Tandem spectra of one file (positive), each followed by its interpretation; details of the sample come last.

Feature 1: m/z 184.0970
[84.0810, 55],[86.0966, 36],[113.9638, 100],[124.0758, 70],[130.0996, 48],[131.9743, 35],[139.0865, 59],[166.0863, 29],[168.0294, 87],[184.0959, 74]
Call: Likely formula C9H13NO3 ([M+H]+, ion C9H14NO3+). Eluted at 0.6 min.

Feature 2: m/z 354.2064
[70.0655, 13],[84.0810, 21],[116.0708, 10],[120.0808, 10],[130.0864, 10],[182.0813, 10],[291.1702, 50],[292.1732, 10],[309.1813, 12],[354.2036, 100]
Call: Small ions: 120.0808 C8H10N+, 116.0708 C5H10NO2+, 84.0810 C5H10N+, 70.0655 C4H8N+. Often a marker: 120.0808 (phenylalanine immonium), 84.0810 (lysine or pipecolate immonium), 70.0655 (proline immonium); isomers are possible. Eluted at 0.5 min.

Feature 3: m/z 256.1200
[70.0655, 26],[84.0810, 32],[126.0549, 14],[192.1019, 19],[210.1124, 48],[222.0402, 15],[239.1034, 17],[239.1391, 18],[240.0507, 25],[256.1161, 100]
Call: Small ions: 84.0810 C5H10N+, 70.0655 C4H8N+. Often a marker: 84.0810 (lysine or pipecolate immonium), 70.0655 (proline immonium); isomers are possible. Eluted at 0.5 min.

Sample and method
Sample origin: Mus musculus
MS platform: Q Exactive
Study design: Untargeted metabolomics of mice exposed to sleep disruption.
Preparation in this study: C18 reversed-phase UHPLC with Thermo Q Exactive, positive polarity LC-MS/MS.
This injection: strain: C57BL/6N; method: C18 reversed-phase UHPLC, positive mode, Q Exactive; treatment: sleep disruption (group not specified)
Study: ONR MouseStudy
Repository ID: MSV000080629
